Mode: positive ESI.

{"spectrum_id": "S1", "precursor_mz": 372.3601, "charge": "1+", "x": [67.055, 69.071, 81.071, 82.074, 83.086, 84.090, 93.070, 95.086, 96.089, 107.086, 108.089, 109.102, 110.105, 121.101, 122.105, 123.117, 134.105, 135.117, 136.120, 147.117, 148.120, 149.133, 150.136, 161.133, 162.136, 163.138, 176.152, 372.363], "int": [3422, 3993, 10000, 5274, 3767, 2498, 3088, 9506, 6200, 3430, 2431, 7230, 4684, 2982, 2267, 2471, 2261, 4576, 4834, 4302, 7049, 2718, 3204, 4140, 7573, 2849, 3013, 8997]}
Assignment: Small ions: 161.133 C12H17+, 149.133 C11H17+, 147.117 C11H15+, 135.117 C10H15+, 123.117 C9H15+, 121.101 C9H13+, 109.102 C8H13+, 107.086 C8H11+, 95.086 C7H11+, 93.070 C7H9+, 83.086 C6H11+, 81.071 C6H9+, 69.071 C5H9+, 67.055 C5H7+. No confident formula. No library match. RT 17.3 min.

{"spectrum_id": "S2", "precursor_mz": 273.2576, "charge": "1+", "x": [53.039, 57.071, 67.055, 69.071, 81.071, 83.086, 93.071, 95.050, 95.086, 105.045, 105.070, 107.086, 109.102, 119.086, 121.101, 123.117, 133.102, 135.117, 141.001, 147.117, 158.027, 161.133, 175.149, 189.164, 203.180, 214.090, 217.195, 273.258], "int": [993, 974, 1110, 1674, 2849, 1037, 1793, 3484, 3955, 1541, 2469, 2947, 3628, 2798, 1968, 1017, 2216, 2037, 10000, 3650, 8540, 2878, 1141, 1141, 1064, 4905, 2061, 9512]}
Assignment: Tentative composition C20H33+. RT 17.3 min.
Fragment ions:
  273.258 = C20H33+ (precursor)
  217.195 = C16H25+ loss of C4H8
  203.180 = C15H23+ loss of C5H10
  189.164 = C14H21+ loss of C6H12
  175.149 = C13H19+ loss of C7H14
  161.133 = C12H17+ loss of C8H16
  147.117 = C11H15+ loss of C9H18
  135.117 = C10H15+ loss of C10H18
  133.102 = C10H13+ loss of C10H20
  123.117 = C9H15+ loss of C11H18
  121.101 = C9H13+ loss of C11H20
  119.086 = C9H11+ loss of C11H22
  109.102 = C8H13+ loss of C12H20
  107.086 = C8H11+ loss of C12H22
  105.070 = C8H9+ loss of C12H24
  95.086 = C7H11+ loss of C13H22
  93.071 = C7H9+ loss of C13H24
  83.086 = C6H11+ loss of C14H22
  81.071 = C6H9+ loss of C14H24
  69.071 = C5H9+
  67.055 = C5H7+
  57.071 = C4H9+
  53.039 = C4H5+

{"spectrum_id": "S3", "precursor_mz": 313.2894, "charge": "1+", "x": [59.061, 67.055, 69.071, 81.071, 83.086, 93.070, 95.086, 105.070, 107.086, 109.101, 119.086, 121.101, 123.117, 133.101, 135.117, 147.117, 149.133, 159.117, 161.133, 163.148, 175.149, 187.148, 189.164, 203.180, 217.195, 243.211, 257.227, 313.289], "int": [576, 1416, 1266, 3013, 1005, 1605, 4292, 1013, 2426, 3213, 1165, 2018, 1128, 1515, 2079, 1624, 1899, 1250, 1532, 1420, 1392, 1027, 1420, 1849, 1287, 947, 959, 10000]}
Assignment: Tentative composition C23H37+. A better scan would help confirm this. RT 17.3 min.
Fragment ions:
  313.289 = C23H37+ (precursor)
  257.227 = C19H29+ loss of C4H8
  243.211 = C18H27+ loss of C5H10
  217.195 = C16H25+ loss of C7H12
  203.180 = C15H23+ loss of C8H14
  189.164 = C14H21+ loss of C9H16
  187.148 = C14H19+ loss of C9H18
  175.149 = C13H19+ loss of C10H18
  163.148 = C12H19+ loss of C11H18
  161.133 = C12H17+ loss of C11H20
  159.117 = C12H15+ loss of C11H22
  149.133 = C11H17+ loss of C12H20
  147.117 = C11H15+ loss of C12H22
  135.117 = C10H15+ loss of C13H22
  133.101 = C10H13+ loss of C13H24
  123.117 = C9H15+ loss of C14H22
  121.101 = C9H13+ loss of C14H24
  119.086 = C9H11+ loss of C14H26
  109.101 = C8H13+
  107.086 = C8H11+
  105.070 = C8H9+
  95.086 = C7H11+
  93.070 = C7H9+
  83.086 = C6H11+
  81.071 = C6H9+
  69.071 = C5H9+
  67.055 = C5H7+

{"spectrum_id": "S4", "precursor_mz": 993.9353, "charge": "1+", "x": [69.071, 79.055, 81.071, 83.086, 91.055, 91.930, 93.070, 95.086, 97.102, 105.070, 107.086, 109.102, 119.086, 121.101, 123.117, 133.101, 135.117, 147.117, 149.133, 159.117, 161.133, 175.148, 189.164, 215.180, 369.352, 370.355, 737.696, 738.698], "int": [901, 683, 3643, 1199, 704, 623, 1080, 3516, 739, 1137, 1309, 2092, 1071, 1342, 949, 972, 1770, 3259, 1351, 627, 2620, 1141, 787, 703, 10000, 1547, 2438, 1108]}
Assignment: Small ions: 161.133 C12H17+, 159.117 C12H15+, 149.133 C11H17+, 147.117 C11H15+, 135.117 C10H15+, 123.117 C9H15+, 121.101 C9H13+, 119.086 C9H11+, 109.102 C8H13+, 107.086 C8H11+, 105.070 C8H9+, 97.102 C7H13+, 95.086 C7H11+, 93.070 C7H9+, 91.055 C7H7+, 83.086 C6H11+, 81.071 C6H9+, 79.055 C6H7+, 69.071 C5H9+. No confident formula. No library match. RT 17.3 min.

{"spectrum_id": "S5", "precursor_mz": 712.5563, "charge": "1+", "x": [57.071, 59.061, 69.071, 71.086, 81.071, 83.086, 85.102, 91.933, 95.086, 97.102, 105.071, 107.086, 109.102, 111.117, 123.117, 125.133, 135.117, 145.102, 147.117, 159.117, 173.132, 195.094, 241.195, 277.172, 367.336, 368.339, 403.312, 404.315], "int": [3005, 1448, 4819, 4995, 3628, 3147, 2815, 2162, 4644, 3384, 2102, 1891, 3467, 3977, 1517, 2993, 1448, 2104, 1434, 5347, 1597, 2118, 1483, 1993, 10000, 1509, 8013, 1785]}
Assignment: Small ions: 147.117 C11H15+, 145.102 C11H13+, 135.117 C10H15+, 125.133 C9H17+, 123.117 C9H15+, 111.117 C8H15+, 109.102 C8H13+, 107.086 C8H11+, 105.071 C8H9+, 97.102 C7H13+, 95.086 C7H11+, 85.102 C6H13+, 83.086 C6H11+, 81.071 C6H9+, 71.086 C5H11+, 69.071 C5H9+, 59.061 C2H7N2+, 57.071 C4H9+. No confident formula. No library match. RT 17.3 min.

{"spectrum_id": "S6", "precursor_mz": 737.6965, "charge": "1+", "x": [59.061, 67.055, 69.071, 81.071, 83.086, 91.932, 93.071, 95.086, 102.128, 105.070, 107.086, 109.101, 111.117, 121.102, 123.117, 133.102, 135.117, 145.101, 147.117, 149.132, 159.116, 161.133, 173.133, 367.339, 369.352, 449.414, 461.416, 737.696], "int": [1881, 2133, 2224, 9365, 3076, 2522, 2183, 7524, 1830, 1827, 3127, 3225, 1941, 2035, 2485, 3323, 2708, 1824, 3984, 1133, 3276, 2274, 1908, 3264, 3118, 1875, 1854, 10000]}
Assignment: Small ions: 173.133 C13H17+, 161.133 C12H17+, 147.117 C11H15+, 145.101 C11H13+, 135.117 C10H15+, 133.102 C10H13+, 123.117 C9H15+, 121.102 C9H13+, 111.117 C8H15+, 109.101 C8H13+, 107.086 C8H11+, 105.070 C8H9+, 102.128 C6H16N+, 95.086 C7H11+, 93.071 C7H9+, 83.086 C6H11+, 81.071 C6H9+, 69.071 C5H9+, 67.055 C5H7+, 59.061 C2H7N2+. No confident formula. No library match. RT 17.3 min.

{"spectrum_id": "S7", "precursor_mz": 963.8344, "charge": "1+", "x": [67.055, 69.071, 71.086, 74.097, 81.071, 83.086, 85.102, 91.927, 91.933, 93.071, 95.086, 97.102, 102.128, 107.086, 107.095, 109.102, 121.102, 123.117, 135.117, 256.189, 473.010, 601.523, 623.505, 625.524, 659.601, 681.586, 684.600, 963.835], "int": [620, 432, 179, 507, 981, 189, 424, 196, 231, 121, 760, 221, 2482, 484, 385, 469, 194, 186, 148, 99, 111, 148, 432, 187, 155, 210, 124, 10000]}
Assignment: Tentative composition C61H112NaO6+. RT 17.3 min.
Fragment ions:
  963.835 = C61H112NaO6+ (precursor)
  623.505 = C39H68NaO4+
  135.117 = C10H15+
  123.117 = C9H15+
  121.102 = C9H13+
  109.102 = C8H13+
  107.086 = C8H11+
  97.102 = C7H13+
  95.086 = C7H11+
  93.071 = C7H9+
  85.102 = C6H13+
  83.086 = C6H11+
  81.071 = C6H9+
  71.086 = C5H11+
  69.071 = C5H9+
  67.055 = C5H7+

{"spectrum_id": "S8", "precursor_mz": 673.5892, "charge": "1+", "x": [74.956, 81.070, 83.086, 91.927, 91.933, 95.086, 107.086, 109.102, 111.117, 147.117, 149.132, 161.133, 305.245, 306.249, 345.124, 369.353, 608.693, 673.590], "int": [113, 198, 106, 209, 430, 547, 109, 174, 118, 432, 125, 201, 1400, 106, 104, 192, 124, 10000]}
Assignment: Likely formula C45H78O2 ([M+Na]+, ion C45H78NaO2+). RT 17.3 min.
Fragment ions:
  673.590 = C45H78NaO2+ (precursor)
  305.245 = C18H34NaO2+
  161.133 = C12H17+
  147.117 = C11H15+
  111.117 = C8H15+
  109.102 = C8H13+
  107.086 = C8H11+
  95.086 = C7H11+
  83.086 = C6H11+
  81.070 = C6H9+

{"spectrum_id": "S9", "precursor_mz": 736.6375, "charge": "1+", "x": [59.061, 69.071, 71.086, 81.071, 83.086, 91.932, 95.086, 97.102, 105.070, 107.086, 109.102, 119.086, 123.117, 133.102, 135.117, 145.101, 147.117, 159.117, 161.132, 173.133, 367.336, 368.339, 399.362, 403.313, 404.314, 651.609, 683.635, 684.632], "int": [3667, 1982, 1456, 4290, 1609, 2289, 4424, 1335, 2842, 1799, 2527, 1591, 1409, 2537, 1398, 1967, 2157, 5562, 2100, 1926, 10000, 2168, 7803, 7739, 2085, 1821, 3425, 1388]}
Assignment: Small ions: 173.133 C13H17+, 159.117 C12H15+, 147.117 C11H15+, 145.101 C11H13+, 135.117 C10H15+, 133.102 C10H13+, 123.117 C9H15+, 119.086 C9H11+, 109.102 C8H13+, 107.086 C8H11+, 105.070 C8H9+, 97.102 C7H13+, 95.086 C7H11+, 83.086 C6H11+, 81.071 C6H9+, 71.086 C5H11+, 69.071 C5H9+, 59.061 C2H7N2+. No confident formula. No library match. RT 17.3 min.

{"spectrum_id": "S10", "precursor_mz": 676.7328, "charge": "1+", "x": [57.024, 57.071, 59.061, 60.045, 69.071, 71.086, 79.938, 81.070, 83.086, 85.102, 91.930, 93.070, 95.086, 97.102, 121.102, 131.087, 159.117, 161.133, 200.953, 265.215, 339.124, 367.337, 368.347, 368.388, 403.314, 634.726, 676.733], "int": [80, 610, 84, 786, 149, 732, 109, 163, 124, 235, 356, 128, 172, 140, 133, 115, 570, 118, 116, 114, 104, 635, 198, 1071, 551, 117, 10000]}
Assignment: Likely formula C46H93NO ([M+H]+, ion C46H94NO+). RT 17.3 min.
Possible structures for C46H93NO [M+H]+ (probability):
  CCCCCCCCCCCCCCCCCCCCCCN(CCCCCCCCCCCCCCCCCCCCCC)C(C)=O (in silico), p=0.15
  none of these, p=0.85
Fragment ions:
  676.733 = C46H94NO+ (precursor)
  634.726 = C44H92N+ loss of C2H2O
  368.388 = C24H50NO+
  121.102 = C9H13+
  97.102 = C7H13+
  95.086 = C7H11+
  93.070 = C7H9+
  85.102 = C6H13+
  83.086 = C6H11+
  81.070 = C6H9+
  71.086 = C5H11+
  69.071 = C5H9+
  60.045 = C2H6NO+
  57.071 = C4H9+

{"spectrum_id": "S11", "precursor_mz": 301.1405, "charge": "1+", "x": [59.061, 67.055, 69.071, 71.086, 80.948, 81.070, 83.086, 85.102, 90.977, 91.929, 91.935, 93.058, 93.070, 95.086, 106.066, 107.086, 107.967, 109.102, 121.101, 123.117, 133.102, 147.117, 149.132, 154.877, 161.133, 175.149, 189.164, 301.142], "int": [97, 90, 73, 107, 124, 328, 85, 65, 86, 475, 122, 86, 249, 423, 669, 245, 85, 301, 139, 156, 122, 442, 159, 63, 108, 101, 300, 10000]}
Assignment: Tentative composition C16H22NaO4+. RT 17.4 min.
Fragment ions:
  301.142 = C16H22NaO4+ (precursor)
  189.164 = C14H21+ loss of C2HNaO4
  175.149 = C13H19+ loss of C3H3NaO4
  161.133 = C12H17+ loss of C4H5NaO4
  149.132 = C11H17+ loss of C5H5NaO4
  147.117 = C11H15+ loss of C5H7NaO4
  133.102 = C10H13+ loss of C6H9NaO4
  123.117 = C9H15+ loss of C7H7NaO4
  121.101 = C9H13+ loss of C7H9NaO4
  109.102 = C8H13+ loss of C8H9NaO4
  107.086 = C8H11+ loss of C8H11NaO4
  95.086 = C7H11+
  93.070 = C7H9+
  85.102 = C6H13+
  83.086 = C6H11+
  81.070 = C6H9+
  71.086 = C5H11+
  69.071 = C5H9+
  67.055 = C5H7+

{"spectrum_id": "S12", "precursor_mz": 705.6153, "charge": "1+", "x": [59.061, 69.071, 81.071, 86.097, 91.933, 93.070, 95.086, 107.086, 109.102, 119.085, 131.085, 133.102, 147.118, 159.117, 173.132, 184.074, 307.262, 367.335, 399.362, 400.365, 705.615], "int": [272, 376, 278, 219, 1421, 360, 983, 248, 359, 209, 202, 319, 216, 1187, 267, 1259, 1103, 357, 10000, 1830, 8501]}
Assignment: Tentative composition C46H82NaO3+. RT 17.4 min.
Fragment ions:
  705.615 = C46H82NaO3+ (precursor)
  307.262 = C18H36NaO2+
  159.117 = C12H15+
  95.086 = C7H11+

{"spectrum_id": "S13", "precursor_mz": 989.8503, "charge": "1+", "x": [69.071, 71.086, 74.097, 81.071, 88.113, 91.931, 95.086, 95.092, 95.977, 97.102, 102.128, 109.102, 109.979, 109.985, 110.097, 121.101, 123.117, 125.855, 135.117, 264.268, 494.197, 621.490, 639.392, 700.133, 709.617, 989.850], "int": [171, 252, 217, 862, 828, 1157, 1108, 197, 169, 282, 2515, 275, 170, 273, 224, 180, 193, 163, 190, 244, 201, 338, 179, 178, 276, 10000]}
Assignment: The ion is C63H114NaO6+. RT 17.4 min.

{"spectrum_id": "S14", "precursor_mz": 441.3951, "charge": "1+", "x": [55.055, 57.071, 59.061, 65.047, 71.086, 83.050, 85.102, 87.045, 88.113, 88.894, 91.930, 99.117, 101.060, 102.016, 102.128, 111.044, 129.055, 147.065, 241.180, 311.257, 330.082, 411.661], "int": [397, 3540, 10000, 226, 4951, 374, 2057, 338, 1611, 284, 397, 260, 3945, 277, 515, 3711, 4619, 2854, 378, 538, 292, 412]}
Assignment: Likely formula C27H52O4 ([M+H]+, ion C27H53O4+). RT 17.4 min.
Possible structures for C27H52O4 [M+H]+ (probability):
  CCCCCCCCCCCCCOC(=O)CCCCC(=O)OCCCCCCCC (in silico), p=0.14
  none of these, p=0.86
Fragment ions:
  311.257 = C19H35O3+ loss of C8H18O
  147.065 = C6H11O4+
  129.055 = C6H9O3+
  111.044 = C6H7O2+
  101.060 = C5H9O2+
  85.102 = C6H13+
  71.086 = C5H11+
  57.071 = C4H9+

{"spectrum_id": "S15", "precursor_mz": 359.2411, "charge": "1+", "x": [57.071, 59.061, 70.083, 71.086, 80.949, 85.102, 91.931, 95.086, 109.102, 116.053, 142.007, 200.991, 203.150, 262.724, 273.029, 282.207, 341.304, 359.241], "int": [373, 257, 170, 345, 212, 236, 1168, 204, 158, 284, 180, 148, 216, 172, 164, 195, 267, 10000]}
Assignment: The ion is C17H36NaO6+. This ion alone may not settle the call. RT 17.5 min.

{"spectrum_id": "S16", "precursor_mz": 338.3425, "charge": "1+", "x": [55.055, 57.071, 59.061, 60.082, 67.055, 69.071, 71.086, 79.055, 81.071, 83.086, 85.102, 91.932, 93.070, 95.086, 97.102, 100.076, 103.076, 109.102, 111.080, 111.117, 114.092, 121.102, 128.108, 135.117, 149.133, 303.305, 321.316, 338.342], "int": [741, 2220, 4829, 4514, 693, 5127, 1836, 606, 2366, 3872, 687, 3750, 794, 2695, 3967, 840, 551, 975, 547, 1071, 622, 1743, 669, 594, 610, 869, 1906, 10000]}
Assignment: Likely formula C22H43NO ([M+H]+, ion C22H44NO+). RT 17.5 min.
Fragment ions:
  338.342 = C22H44NO+ (precursor)
  321.316 = C22H41O+ loss of NH3
  303.305 = C22H39+ loss of H2O + NH3
  149.133 = C11H17+ loss of C11H27NO
  135.117 = C10H15+
  128.108 = C7H14NO+
  121.102 = C9H13+
  114.092 = C6H12NO+
  111.117 = C8H15+
  111.080 = C7H11O+
  109.102 = C8H13+
  100.076 = C5H10NO+
  97.102 = C7H13+
  95.086 = C7H11+
  93.070 = C7H9+
  85.102 = C6H13+
  83.086 = C6H11+
  81.071 = C6H9+
  79.055 = C6H7+
  71.086 = C5H11+
  69.071 = C5H9+
  67.055 = C5H7+
  60.082 = C3H10N+
  57.071 = C4H9+
  55.055 = C4H7+

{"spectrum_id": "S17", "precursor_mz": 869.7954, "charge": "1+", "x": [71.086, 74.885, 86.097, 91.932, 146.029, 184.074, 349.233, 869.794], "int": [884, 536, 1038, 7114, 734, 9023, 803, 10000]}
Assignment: Small ions: 86.097 C5H12N+, 71.086 C5H11+. No confident formula. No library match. RT 17.5 min.

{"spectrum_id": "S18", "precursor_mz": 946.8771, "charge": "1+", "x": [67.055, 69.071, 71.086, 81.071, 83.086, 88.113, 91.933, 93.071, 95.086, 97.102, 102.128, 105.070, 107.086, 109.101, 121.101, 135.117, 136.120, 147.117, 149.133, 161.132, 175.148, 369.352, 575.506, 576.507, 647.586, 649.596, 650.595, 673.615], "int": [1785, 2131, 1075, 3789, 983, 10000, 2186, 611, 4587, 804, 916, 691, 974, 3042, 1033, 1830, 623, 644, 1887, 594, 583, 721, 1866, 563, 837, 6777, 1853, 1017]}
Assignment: The ion is C60H116NO6+. Class: Glycerolipids. A better scan would help confirm this. RT 17.5 min.
Fragment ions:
  673.615 = C44H81O4+
  575.506 = C37H67O4+
  369.352 = C27H45+
  175.148 = C13H19+
  161.132 = C12H17+
  149.133 = C11H17+
  147.117 = C11H15+
  135.117 = C10H15+
  121.101 = C9H13+
  109.101 = C8H13+
  107.086 = C8H11+
  105.070 = C8H9+
  97.102 = C7H13+
  95.086 = C7H11+
  93.071 = C7H9+
  83.086 = C6H11+
  81.071 = C6H9+
  71.086 = C5H11+
  69.071 = C5H9+
  67.055 = C5H7+

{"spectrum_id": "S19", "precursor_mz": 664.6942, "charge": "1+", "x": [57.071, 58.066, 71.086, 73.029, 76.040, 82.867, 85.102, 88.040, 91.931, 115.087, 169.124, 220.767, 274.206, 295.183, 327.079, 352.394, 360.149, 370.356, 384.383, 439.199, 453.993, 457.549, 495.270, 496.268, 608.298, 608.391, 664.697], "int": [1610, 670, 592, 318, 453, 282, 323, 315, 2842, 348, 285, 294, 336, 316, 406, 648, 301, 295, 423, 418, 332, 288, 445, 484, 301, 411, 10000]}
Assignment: Small ions: 169.124 C10H17O2+, 115.087 C5H11N2O+, 88.040 C3H6NO2+, 85.102 C6H13+, 76.040 C2H6NO2+, 73.029 C3H5O2+, 71.086 C5H11+, 58.066 C3H8N+, 57.071 C4H9+. No confident formula. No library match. RT 17.5 min.

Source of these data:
Sample origin: Homo sapiens
Acquired on: Q-Exactive
Preparation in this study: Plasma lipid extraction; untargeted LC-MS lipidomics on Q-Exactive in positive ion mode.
Material: plasma
Clinical group: early-stage lung cancer
Method: positive mode LC-MS, Q-Exactive
Project: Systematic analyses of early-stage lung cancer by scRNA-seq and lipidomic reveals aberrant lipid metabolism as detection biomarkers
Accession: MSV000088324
